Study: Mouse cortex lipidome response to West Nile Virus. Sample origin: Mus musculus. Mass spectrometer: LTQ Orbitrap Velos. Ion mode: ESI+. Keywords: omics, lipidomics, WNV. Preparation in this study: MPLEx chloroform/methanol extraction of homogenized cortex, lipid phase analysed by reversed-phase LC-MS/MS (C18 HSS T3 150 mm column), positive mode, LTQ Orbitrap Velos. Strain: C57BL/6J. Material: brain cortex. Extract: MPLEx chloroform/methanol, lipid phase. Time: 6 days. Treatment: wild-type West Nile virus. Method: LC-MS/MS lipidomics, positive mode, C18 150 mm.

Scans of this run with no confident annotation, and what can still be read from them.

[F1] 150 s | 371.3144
[101.0595, 52] C5H9O2+ / [111.0437, 100] C6H7O2+ / [124.1530, 5] / [128.9529, 30]
[129.0542, 90] C6H9O3+ / [147.0648, 21] C6H11O4+ / [148.1260, 7] / [195.0348, 8]
[267.7621, 5] / [285.0092, 8] / [286.8347, 9] / [318.1796, 5]
[342.7633, 5] / [353.7892, 5]
Result: Tentatively Di(2-ethylhexyl) adipate, CCCCC(CC)COC(=O)CCCCC(=O)OCC(CC)CCCC (C22H42O4, [M+H]+). Likely class: Fatty Acyls. A better scan would help confirm this.
Candidates for C22H42O4 [M+H]+, with the chance of each: Di(2-ethylhexyl) adipate, CCCCC(CC)COC(=O)CCCCC(=O)OCC(CC)CCCC, p=68%; Dioctyl adipate, CCCCCCCCOC(=O)CCCCC(=O)OCCCCCCCC, p=6%; something else, p=26%

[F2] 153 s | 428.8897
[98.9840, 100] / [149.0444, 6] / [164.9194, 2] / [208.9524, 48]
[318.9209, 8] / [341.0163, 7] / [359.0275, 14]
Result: Ion formula C9H16Cl6O4P+; adduct and structure open.

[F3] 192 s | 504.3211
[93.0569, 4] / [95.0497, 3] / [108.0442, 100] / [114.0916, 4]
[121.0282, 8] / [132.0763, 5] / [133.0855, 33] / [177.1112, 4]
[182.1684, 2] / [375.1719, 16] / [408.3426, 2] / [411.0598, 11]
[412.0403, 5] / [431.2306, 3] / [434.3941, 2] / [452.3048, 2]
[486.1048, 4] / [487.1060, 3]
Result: Small ions: 133.0855 C6H13O3+, 108.0442 C6H6NO+. Commonly read as 133.0855 (polyethylene glycol unit), though other structures fit.

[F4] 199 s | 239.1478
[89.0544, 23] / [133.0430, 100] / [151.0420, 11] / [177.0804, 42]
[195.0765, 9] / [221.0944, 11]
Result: Ion formula C10H23O6+; adduct and structure open. A better scan would help confirm this. Some main peaks are unassigned, so the spectrum may be mixed.

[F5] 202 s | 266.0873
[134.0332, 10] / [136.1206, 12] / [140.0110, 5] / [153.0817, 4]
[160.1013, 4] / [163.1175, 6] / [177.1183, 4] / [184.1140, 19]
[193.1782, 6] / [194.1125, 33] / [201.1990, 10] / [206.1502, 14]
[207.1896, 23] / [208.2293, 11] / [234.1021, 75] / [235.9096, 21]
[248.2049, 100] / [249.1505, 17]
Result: Ion formula C10H12N5O4+; adduct and structure open. A better scan would help confirm this. Some main peaks are unassigned, so the spectrum may be mixed.

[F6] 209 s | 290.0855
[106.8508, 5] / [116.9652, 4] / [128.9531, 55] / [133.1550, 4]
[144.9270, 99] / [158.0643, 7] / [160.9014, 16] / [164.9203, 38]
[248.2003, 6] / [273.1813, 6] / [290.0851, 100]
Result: Reads as inorganic or metal-containing ion.

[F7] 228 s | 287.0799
[97.0046, 3] / [177.0669, 100] C7H14O3P+ / [224.9646, 2] / [287.0797, 72] precursor
Result: Tentative composition C9H21O6P2+.
Candidates for C9H20O6P2 [M+H]+, with the chance of each: CCC1(COP(C)(=O)OC)COP(C)(=O)OC1, p=29%; something else, p=71%

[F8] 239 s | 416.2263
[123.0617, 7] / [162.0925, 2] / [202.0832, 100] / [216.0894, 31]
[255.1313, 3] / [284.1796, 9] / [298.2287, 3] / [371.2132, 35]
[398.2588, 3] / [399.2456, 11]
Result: Ion formula C20H34NO8+; adduct and structure open. A better scan would help confirm this.

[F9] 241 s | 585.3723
[102.0912, 26] C5H12NO+ / [123.1165, 3] C9H15+ / [128.1068, 1] C7H14NO+ / [166.1581, 1]
[184.1692, 4] C11H22NO+ / [202.1068, 23] C9H16NO4+ / [228.1229, 1] / [284.1851, 7] C15H26NO4+
[302.1953, 7] C15H28NO5+ / [385.2687, 4] C20H37N2O5+ / [402.2114, 4] C19H32NO8+ / [467.3467, 4] C26H47N2O5+
[485.2858, 1] C24H41N2O8+ / [485.3572, 5] C26H49N2O6+ / [524.3190, 1] / [585.3729, 100] precursor
Result: Likely formula C30H52N2O9 ([M+H]+, ion C30H53N2O9+).

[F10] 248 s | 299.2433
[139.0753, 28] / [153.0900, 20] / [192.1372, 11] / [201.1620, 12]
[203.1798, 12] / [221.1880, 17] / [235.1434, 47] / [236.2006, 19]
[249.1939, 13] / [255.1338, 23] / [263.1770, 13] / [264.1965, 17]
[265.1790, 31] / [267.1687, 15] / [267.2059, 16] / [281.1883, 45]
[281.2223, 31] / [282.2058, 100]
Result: Unassigned.

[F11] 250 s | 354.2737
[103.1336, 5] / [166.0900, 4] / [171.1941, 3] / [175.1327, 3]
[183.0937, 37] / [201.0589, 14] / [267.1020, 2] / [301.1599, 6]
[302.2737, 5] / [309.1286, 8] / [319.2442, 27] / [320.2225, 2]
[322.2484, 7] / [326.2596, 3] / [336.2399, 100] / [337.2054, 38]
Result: Ion formula C19H36N3O3+; adduct and structure open. A better scan would help confirm this.

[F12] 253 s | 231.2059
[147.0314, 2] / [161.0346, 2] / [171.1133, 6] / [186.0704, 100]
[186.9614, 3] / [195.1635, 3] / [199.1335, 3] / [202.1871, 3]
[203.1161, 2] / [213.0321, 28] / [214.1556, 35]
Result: Ion formula C12H27N2O2+; adduct and structure open. A better scan would help confirm this. Some main peaks are unassigned, so the spectrum may be mixed.

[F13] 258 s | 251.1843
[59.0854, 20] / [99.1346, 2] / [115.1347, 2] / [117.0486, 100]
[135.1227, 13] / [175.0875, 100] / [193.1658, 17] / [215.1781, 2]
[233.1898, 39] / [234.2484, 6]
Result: Tentative composition C12H27O5+. A better scan would help confirm this. Some main peaks are unassigned, so the spectrum may be mixed.

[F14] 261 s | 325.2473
[121.1008, 24] C9H13+ / [133.1008, 28] C10H13+ / [135.1164, 28] C10H15+ / [147.1164, 32] C11H15+
[161.0955, 30] C11H13O+ / [171.1163, 20] C13H15+ / [175.1112, 32] C12H15O+ / [189.1267, 19]
[227.1787, 26] C17H23+ (CH10N2O3 lost) / [237.1631, 27] / [245.1893, 24] C17H25O+ (CH8N2O2 lost) / [255.1736, 64]
[272.2002, 28] C18H26NO+ (2 H2O + NH3 lost) / [273.1841, 100] / [290.2105, 39] C18H28NO2+ (H2O + NH3 lost) / [291.1944, 42]
[306.2531, 83] / [307.2575, 33]
Result: Tentative composition C18H33N2O3+. The call may need more than this one scan.

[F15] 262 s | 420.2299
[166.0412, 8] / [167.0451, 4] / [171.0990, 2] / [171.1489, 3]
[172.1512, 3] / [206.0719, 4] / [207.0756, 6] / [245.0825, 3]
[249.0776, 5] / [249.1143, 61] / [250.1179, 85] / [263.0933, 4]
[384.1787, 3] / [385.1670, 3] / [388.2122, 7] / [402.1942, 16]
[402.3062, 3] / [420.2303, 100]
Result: Candidate ion formulas, none certain: C22H34N3O3S+ (score 0.29, explains 69%).

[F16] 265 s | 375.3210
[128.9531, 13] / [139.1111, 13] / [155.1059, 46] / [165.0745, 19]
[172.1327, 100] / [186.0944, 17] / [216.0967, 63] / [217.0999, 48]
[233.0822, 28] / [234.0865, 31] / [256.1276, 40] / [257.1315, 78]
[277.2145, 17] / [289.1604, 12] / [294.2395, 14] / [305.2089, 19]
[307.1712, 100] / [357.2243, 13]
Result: Not annotated.

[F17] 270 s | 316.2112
[102.0916, 100] C5H12NO+ / [123.0730, 21] / [128.0689, 3] / [184.1021, 16]
[255.1389, 8] / [316.2074, 8] precursor
Result: Tentative composition C16H30NO5+. A better scan would help confirm this.
Candidates for C16H26O5 [M+NH4]+, with the chance of each: Artemether, COC1OC2OC3(C)CCC4C(C)CCC(C1C)C24OO3, p=21%; something else, p=79%

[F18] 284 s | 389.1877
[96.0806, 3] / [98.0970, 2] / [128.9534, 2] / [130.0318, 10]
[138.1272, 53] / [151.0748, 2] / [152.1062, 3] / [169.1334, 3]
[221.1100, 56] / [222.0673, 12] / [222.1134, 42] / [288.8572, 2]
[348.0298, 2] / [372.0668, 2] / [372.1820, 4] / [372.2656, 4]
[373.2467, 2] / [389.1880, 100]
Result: Small ions: 169.1334 C9H17N2O+, 138.1272 C9H16N+.

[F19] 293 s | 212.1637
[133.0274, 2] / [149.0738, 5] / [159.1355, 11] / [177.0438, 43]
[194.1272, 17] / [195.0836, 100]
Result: Tentative composition C12H22NO2+. Some main peaks are unassigned, so the spectrum may be mixed.

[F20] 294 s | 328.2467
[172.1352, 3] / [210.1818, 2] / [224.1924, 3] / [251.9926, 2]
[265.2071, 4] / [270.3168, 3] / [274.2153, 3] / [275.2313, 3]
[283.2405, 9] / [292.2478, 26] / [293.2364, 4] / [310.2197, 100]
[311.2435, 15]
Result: Tentative composition C18H34NO4+. Some main peaks are unassigned, so the spectrum may be mixed.

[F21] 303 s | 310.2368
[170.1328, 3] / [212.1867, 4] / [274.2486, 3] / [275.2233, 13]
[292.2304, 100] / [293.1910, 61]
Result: Tentative composition C18H32NO3+. A better scan would help confirm this.

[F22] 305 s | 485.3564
[102.0912, 24] C5H12NO+ / [123.1165, 1] C9H15+ / [128.1065, 1] C7H14NO+ / [184.1690, 3] C11H22NO+ from *C1CC(C)(C)N(CCO)C(C)(C)C1
[302.1954, 12] C15H28NO5+ from *OC(=O)CCC(=O)OC1CC(C)(C)N(CCO)C(C)(C)C1 / [360.1492, 2] / [424.3051, 1] / [485.3568, 100] precursor
Result: Likely CC1(C)CC(OC(=O)CCC(=O)OC2CC(C)(C)N(CCO)C(C)(C)C2)CC(C)(C)N1CCO (C26H48N2O6, [M+H]+). Likely class: Piperidines.
Candidates for C26H48N2O6 [M+H]+, with the chance of each: CC1(C)CC(OC(=O)CCC(=O)OC2CC(C)(C)N(CCO)C(C)(C)C2)CC(C)(C)N1CCO, p=71%; CCON1C(C)(C)CC(OC(=O)CCC(=O)OC2CC(C)(C)N(OCC)C(C)(C)C2)CC1(C)C, p=4%; something else, p=25%

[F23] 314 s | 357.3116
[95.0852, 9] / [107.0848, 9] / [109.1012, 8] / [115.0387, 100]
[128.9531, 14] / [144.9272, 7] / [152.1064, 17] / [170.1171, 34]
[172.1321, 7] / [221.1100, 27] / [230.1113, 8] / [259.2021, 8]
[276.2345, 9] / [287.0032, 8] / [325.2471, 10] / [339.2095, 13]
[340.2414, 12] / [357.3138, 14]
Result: Small ions: 115.0387 C5H7O3+, 109.1012 C8H13+, 107.0848 C8H11+, 95.0852 C7H11+.

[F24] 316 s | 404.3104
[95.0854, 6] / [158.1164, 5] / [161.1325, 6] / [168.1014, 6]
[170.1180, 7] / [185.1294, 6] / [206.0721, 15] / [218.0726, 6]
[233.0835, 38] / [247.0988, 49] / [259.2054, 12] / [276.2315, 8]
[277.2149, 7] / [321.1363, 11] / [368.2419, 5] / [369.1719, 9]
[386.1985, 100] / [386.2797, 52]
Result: Small ions: 161.1325 C12H17+, 95.0854 C7H11+.

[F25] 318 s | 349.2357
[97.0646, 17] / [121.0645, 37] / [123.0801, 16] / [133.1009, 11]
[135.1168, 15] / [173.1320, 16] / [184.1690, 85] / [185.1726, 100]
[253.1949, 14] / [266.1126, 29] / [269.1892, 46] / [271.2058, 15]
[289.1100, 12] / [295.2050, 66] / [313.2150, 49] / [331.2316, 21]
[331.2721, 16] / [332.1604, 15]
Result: Losses from the precursor: 2 H2O to 313.2150, 3 H2O to 295.2050. Small ions: 173.1320 C13H17+, 135.1168 C10H15+, 133.1009 C10H13+, 123.0801 C8H11O+, 121.0645 C8H9O+, 97.0646 C6H9O+.
